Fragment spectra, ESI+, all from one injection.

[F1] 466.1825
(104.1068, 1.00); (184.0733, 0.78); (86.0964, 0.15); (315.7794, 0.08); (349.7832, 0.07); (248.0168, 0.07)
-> Formula candidates: C24H29NNaO7+ (score 0.40, explains 83%). Fragments with one fitting formula: 104.1068 C5H14NO+, 86.0964 C5H12N+. Commonly read as 104.1068 (choline), though other structures fit. Eluted at 78 s.

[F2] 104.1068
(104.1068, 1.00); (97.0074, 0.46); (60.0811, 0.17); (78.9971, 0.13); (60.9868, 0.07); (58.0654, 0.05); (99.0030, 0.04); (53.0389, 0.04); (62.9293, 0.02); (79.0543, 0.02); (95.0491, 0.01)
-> Composition C5H14NO+; not identified further. Eluted at 92 s.

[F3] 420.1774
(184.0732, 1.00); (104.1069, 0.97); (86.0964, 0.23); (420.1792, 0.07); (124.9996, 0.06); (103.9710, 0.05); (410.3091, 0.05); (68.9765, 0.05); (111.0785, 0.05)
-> Formula candidates: C18H31NO8P+ (score 0.29, explains 81%). Fragments with one fitting formula: 104.1069 C5H14NO+, 86.0964 C5H12N+. Commonly read as 104.1069 (choline), though other structures fit. Eluted at 105 s.

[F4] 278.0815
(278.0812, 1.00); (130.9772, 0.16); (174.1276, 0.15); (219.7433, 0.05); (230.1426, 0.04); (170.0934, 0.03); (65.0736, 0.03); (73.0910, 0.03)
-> Ion formula probably C12H17NNaO3S+. (p = 0.66). Eluted at 105 s.
Peak formulas, by exact mass: 130.9772 = C2H4NaO3S+; 170.0934 = C10H13NNa+; 174.1276 = C12H16N+; 278.0812 = C12H17NNaO3S+ (precursor)

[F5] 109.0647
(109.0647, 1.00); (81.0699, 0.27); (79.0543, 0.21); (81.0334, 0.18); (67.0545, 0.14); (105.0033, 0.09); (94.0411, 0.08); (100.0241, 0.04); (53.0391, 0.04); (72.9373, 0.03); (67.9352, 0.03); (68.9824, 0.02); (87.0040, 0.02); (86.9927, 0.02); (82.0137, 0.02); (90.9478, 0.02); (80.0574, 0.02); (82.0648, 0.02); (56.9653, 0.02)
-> Ion C7H9O+, likely [M+H]+ of C7H8O; structure open. (p = 0.82). Eluted at 82 s.
Peak formulas, by exact mass: 53.0391 = C4H5+ loss of C3H4O; 67.0545 = C5H7+ loss of C2H2O; 79.0543 = C6H7+ loss of CH2O; 81.0334 = C5H5O+ loss of C2H4; 81.0699 = C6H9+ loss of CO; 94.0411 = C6H6O+•; 109.0647 = C7H9O+ (precursor)

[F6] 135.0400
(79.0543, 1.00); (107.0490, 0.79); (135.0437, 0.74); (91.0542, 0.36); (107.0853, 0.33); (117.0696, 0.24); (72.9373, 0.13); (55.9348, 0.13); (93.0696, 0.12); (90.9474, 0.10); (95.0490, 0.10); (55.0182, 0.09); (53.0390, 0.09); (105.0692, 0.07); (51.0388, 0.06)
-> Fragments with one fitting formula: 95.0490 C6H7O+, 79.0543 C6H7+. Eluted at 104 s.

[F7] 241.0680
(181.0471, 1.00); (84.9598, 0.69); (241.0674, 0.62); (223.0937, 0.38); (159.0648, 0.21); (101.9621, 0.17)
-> Tentatively triacetin, CC(=O)OCC(COC(C)=O)OC(C)=O or a related isomer (C9H14O6, [M+Na]+). Eluted at 101 s.

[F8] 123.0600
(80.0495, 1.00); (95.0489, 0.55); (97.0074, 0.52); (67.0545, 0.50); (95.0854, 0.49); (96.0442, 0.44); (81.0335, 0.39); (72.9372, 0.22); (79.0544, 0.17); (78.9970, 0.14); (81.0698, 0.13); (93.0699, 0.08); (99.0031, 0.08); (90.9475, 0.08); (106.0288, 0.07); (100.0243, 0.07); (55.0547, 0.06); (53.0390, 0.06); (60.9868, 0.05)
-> No annotation. Eluted at 79 s.

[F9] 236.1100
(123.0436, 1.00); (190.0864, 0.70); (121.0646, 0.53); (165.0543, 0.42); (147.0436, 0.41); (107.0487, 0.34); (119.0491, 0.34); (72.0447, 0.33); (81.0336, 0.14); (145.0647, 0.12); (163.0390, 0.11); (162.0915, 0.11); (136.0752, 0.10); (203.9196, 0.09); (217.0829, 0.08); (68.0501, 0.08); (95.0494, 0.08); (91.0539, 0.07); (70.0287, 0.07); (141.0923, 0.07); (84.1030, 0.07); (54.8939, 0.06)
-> Fragments with one fitting formula: 136.0752 C8H10NO+, 121.0646 C8H9O+, 107.0487 C7H7O+, 95.0494 C6H7O+, 91.0539 C7H7+, 81.0336 C5H5O+, 72.0447 C3H6NO+, 70.0287 C3H4NO+. Eluted at 96 s.

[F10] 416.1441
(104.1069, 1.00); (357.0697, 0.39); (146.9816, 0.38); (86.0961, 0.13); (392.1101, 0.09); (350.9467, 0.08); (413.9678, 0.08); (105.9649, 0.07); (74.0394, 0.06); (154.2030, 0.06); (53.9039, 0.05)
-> Fragments with one fitting formula: 104.1069 C5H14NO+, 86.0961 C5H12N+. Commonly read as 104.1069 (choline), though other structures fit. Eluted at 78 s.

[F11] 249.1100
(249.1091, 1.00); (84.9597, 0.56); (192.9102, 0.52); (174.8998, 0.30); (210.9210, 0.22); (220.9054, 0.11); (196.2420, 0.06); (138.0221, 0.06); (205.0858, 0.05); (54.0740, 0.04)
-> Likely inorganic or metal-containing ion. (p = 0.80). Eluted at 85 s.

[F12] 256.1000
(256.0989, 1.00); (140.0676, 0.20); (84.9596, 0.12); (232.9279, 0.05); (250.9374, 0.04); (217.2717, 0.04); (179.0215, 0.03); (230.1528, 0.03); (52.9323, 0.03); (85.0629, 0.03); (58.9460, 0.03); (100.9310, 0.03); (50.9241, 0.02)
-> Ion formula probably C12H18NO3S+. This ion alone may not settle the call. Eluted at 104 s.

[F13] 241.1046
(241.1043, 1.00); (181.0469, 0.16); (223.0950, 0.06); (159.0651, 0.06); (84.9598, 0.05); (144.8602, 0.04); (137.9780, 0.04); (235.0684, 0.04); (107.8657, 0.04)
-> Ion formula probably C10H18NaO5+. This scan alone may not settle the call. Eluted at 100 s.

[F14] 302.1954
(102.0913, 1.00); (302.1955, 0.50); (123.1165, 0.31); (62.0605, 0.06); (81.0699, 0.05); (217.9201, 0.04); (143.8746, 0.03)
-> [M+H]+ of C15H27NO5; best candidate, uncertain: CC1(C)CC(OC(=O)CCC(=O)O)CC(C)(C)N1CCO. (p = 0.64). Eluted at 91 s.
Possible structures for C15H27NO5 [M+H]+ (probability): CC1(C)CC(OC(=O)CCC(=O)O)CC(C)(C)N1CCO (64%); CC1(C)CC(O)CC(C)(C)N1CCOC(=O)CCC(=O)O (5%); CCON1C(C)(C)CC(OC(=O)CCC(=O)O)CC1(C)C (4%); CC(O)N1C(C)(C)CC(OC(=O)CCC(=O)O)CC1(C)C (3%); something else (24%)
Peak formulas, by exact mass: 62.0605 = C2H8NO+; 81.0699 = C6H9+; 102.0913 = C5H12NO+; 123.1165 = C9H15+; 302.1955 = C15H28NO5+ (precursor)

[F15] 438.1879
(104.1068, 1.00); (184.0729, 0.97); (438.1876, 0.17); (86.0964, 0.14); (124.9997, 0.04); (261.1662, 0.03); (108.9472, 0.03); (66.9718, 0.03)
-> Formula candidates: C18H33NO9P+ (score 0.35, explains 83%); C23H29NNaO6+ (score 0.20, explains 83%); C20H33KNO7+ (score 0.09, explains 83%). Fragments with one fitting formula: 104.1068 C5H14NO+, 86.0964 C5H12N+. Commonly read as 104.1068 (choline), though other structures fit. Eluted at 92 s.

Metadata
Sample origin: Mus musculus
Mass spectrometer: Q Exactive
Preparation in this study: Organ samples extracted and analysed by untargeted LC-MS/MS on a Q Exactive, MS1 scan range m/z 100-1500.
Material: heart
Sex: female
Study: ABX 3D Mouse Plates 22-28
